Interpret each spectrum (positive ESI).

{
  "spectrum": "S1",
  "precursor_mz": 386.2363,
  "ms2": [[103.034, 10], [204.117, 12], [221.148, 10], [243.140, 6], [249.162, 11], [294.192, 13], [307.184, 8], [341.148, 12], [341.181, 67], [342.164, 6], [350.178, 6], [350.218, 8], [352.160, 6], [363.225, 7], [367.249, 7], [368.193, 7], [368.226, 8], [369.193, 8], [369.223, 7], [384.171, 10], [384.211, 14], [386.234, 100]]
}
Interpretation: Neutral losses: H2O to 368.226, 2 H2O to 350.218, C2H7N to 341.181. Tentative formulas, best first: C20H36NO4S+ (score 0.30, explains 50%). RT = 2.2 min

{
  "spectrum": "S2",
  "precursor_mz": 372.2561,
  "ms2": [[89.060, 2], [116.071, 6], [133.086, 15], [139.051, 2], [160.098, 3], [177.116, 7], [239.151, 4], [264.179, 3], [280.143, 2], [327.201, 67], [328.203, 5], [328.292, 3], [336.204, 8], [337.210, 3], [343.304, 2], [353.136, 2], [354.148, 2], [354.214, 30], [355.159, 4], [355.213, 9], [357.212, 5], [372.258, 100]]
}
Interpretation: Neutral losses: C2H7N to 327.201. Low-mass fragments fit 116.071 C5H10NO2+. RT = 2.2 min

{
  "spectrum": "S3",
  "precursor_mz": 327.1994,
  "ms2": [[89.059, 7, "C4H9O2+"], [121.081, 4], [123.043, 4, "C7H7O2+"], [129.098, 7], [133.086, 29, "C6H13O3+"], [137.097, 5, "C9H13O+"], [168.069, 6], [177.110, 42, "C8H17O4+"], [178.099, 6], [201.094, 5], [221.135, 16], [222.140, 4], [239.147, 5, "C10H23O6+"], [240.156, 4], [254.027, 5], [265.134, 5], [283.004, 9], [283.178, 4, "C12H27O7+"], [285.281, 5], [308.135, 4], [310.202, 8], [327.200, 100, "precursor"]]
}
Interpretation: Tentatively heptaethylene glycol, OCCOCCOCCOCCOCCOCCOCCO (C14H30O8, [M+H]+). Class: Organooxygen compounds. Estimated probability 0.58. RT = 2.3 min.
Candidates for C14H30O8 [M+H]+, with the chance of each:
  58% heptaethylene glycol, OCCOCCOCCOCCOCCOCCOCCO
  42% something else

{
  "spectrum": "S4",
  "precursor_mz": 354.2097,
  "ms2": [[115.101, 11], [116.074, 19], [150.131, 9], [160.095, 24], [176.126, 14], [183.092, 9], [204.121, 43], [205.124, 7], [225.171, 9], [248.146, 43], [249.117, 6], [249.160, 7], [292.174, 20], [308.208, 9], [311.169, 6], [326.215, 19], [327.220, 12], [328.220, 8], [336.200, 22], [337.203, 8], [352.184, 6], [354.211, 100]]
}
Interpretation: Ion formula C15H32NO8+; adduct and structure open. This scan alone may not settle the call. RT = 2.3 min

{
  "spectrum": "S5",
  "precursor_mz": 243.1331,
  "ms2": [[86.097, 19, "C5H12N+"], [129.064, 9, "C5H9N2O2+"], [132.100, 14, "C6H14NO2+"], [197.128, 100, "C10H17N2O2+"], [197.961, 2], [198.127, 3], [199.006, 3], [207.105, 5], [224.999, 3], [233.139, 5], [243.135, 50, "precursor"]]
}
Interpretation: Tentatively Pyroglutamylleucine, CC(C)CC(NC(=O)C1CCC(=O)N1)C(=O)O or a related isomer (C11H18N2O4, [M+H]+). Class: Carboxylic acids and derivatives. Estimated probability 0.51. RT = 2.3 min.
Candidates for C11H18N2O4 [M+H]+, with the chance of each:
  43% Pyroglutamylleucine, CC(C)CC(NC(=O)C1CCC(=O)N1)C(=O)O
  9% PyroglutamylIsoleucine, CCC(C)C(NC(=O)C1CCC(=O)N1)C(=O)O
  48% something else

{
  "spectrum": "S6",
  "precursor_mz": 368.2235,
  "ms2": [[130.086, 12, "C6H12NO2+"], [156.948, 3], [158.107, 13], [161.028, 3], [174.116, 50], [185.126, 11], [218.137, 78, "C10H20NO4+"], [219.146, 24], [243.130, 14], [262.162, 100, "C12H24NO5+"], [263.178, 8], [267.699, 3], [287.106, 3], [304.182, 11], [306.186, 8], [307.181, 24], [350.215, 42, "C16H32NO7+"], [351.213, 13], [353.687, 13], [354.219, 9], [364.185, 6], [366.171, 11]]
}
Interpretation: Ion formula probably C16H34NO8+. This ion alone may not settle the call. Estimated probability 0.62. RT = 2.4 min

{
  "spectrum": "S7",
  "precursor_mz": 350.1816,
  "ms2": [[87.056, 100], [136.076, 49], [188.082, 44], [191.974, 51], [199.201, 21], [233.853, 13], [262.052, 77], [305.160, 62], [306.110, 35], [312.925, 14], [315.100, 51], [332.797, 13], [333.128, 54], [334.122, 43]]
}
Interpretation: Neutral losses: CH3NO to 305.160. Low-mass fragments fit 87.056 C3H7N2O+. RT = 2.4 min

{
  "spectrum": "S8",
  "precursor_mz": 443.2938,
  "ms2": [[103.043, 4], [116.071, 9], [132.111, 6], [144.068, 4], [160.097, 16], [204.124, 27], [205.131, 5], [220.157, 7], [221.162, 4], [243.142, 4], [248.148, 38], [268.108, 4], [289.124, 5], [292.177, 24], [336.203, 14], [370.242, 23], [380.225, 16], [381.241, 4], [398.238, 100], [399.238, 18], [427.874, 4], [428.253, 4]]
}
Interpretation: Neutral losses: C2H7N to 398.238. Low-mass fragments fit 116.071 C5H10NO2+. RT = 2.4 min

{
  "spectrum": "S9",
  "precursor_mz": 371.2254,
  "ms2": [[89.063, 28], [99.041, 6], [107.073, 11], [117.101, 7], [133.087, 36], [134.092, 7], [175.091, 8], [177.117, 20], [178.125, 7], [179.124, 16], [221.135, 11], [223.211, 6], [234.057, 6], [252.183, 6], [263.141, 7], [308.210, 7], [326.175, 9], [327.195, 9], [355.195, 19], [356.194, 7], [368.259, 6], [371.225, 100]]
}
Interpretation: Ion formula probably C16H35O9+. RT = 2.5 min

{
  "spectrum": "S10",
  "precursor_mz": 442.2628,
  "ms2": [[116.073, 8], [132.092, 6], [133.089, 10], [160.096, 30, "C7H14NO3+"], [204.123, 31, "C9H18NO4+"], [220.153, 8, "C10H22NO4+"], [226.121, 6, "C15H16NO+"], [248.150, 67, "C11H22NO5+"], [249.155, 7], [264.179, 5, "C12H26NO5+"], [292.172, 33, "C13H26NO6+"], [293.175, 10], [336.201, 32, "C15H30NO7+"], [337.201, 8], [380.230, 11, "C17H34NO8+"], [398.238, 23, "C17H36NO9+"], [398.285, 6], [399.227, 8], [406.231, 8], [414.270, 15, "C18H40NO9+"], [424.243, 14], [442.266, 100, "precursor"]]
}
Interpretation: C19H40NO10+; most likely C19H39NO10 as [M+H]+. No structure assigned. This scan alone may not settle the call. Estimated probability 0.78. RT = 2.5 min.
Candidates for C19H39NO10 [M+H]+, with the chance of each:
  13% O=CN(CCOCCOCCOCCO)CCOCCOCCOCCOCCO (in silico)
  87% something else

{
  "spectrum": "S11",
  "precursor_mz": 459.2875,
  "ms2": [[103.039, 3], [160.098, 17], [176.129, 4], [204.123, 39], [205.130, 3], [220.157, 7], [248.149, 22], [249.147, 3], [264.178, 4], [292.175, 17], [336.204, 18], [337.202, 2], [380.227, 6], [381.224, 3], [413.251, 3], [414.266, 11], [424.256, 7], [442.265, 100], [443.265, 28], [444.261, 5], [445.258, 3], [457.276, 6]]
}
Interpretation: Neutral losses: NH3 to 442.265, CH3NO to 414.266. RT = 2.5 min

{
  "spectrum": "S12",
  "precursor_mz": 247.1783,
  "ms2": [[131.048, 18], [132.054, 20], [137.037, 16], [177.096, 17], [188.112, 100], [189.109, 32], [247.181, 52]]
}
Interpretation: Ion formula probably C15H23N2O+. This scan alone may not settle the call. Some main peaks are unassigned, so the spectrum may be mixed. RT = 2.5 min

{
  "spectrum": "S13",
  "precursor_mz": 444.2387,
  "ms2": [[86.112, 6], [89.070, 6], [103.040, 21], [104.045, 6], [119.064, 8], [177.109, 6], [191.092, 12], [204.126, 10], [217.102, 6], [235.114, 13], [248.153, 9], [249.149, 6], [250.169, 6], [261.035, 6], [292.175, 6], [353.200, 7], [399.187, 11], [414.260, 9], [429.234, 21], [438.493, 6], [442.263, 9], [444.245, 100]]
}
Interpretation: Low-mass fragments fit 89.070 C3H9N2O+. RT = 2.5 min

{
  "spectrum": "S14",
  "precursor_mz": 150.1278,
  "ms2": [[91.055, 25, "C7H7+"], [92.055, 10], [93.084, 6], [93.096, 4], [119.086, 38, "C9H11+"], [128.024, 7], [131.005, 9], [150.129, 100, "precursor"]]
}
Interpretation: Ion formula probably C10H16N+. This scan alone may not settle the call. Estimated probability 0.90. RT = 2.6 min

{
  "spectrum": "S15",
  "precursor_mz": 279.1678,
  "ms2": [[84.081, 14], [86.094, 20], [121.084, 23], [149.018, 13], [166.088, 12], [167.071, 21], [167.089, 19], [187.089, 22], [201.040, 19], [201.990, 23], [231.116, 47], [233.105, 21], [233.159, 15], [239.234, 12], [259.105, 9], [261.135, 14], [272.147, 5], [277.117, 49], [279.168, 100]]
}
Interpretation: Ion formula probably C15H23N2O3+. This scan alone may not settle the call. Some main peaks are unassigned, so the spectrum may be mixed. RT = 2.6 min

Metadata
Source: Homo sapiens
Instrument: maXis
Study design: Skin swab extracts from human subjects, including lesions, were analysed by LC-MS/MS for untargeted metabolomics. Swabs were arranged on two plates, with blanks, pooled QCs, saline and lotion controls.
Preparation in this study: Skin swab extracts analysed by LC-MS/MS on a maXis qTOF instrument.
This injection: material: skin swab extract
Title: skin swabs
Keywords: skin swabs, lesions
Accession: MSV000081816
